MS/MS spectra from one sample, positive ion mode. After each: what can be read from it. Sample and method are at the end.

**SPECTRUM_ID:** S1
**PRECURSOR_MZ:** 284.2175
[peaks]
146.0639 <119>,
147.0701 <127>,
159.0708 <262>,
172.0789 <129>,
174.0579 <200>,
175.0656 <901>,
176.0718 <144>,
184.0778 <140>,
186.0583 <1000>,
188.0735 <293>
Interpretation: Probably not a sample metabolite as such: calcium adduct ion, CaC14H32N2O+. Confidence 0.84. RT 4.6 min.

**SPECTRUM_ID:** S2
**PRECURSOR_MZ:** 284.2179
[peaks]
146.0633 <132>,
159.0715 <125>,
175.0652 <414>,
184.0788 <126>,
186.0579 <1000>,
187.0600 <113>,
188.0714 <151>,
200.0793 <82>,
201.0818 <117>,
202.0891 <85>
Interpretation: Probably not a sample metabolite as such: calcium adduct ion, CaC14H32N2O+. Confidence 0.84. RT 4.7 min.

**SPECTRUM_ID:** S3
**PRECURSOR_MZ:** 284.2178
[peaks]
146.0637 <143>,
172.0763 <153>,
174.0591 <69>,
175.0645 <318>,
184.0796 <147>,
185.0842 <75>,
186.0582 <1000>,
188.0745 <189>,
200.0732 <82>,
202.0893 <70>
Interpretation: Probably not a sample metabolite as such: calcium adduct ion, CaC14H32N2O+. Confidence 0.84. RT 4.7 min.

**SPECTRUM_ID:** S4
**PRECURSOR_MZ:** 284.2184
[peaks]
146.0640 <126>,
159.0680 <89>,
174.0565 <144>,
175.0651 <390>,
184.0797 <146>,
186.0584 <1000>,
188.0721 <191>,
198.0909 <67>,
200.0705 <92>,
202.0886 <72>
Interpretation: Probably not a sample metabolite as such: calcium adduct ion, CaC14H32N2O+. Confidence 0.84. RT 4.8 min.

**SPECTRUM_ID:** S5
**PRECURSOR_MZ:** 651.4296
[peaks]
97.0656 <88> C6H9O+,
107.0888 <78>,
135.1180 <170> C10H15+,
153.1290 <1000> C10H17O+,
154.1351 <133>,
171.0748 <68>,
171.1397 <820> C10H19O2+,
172.1496 <75>,
189.1527 <177>,
257.1006 <77> C12H17O6+
Interpretation: Tentative composition C33H63O12+. Confidence 0.51. RT 4.8 min.

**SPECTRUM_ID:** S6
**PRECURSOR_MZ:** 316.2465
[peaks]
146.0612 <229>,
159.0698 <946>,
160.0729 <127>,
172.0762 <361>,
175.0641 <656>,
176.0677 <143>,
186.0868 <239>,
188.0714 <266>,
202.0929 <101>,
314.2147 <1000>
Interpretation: Probably not a sample metabolite as such: calcium adduct ion, CaC15H36N2O2+. Confidence 0.79. RT 5.2 min.

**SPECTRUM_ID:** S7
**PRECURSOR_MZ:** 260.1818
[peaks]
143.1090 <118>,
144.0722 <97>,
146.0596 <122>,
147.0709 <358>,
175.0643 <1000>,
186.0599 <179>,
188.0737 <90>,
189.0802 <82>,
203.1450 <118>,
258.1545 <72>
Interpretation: Probably not a sample metabolite as such: calcium adduct ion, CaC11H28N2O2+. Confidence 0.64. RT 5.3 min.

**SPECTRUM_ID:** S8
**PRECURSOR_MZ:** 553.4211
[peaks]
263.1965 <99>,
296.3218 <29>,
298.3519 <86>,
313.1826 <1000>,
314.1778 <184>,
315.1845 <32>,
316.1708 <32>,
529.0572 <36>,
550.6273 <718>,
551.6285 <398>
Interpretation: Tentative composition C34H58NaO4+. A better scan would help confirm this. Much of the strong signal is not assigned to this ion. RT 7.6 min.

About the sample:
Sample origin: Pseudomonas aeruginosa
Instrument: microTOF LC
Strain: PA14
Extract: ethyl acetate/methanol
Genotype: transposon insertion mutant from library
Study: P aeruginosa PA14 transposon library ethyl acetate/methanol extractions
Keywords: proteomics
Repository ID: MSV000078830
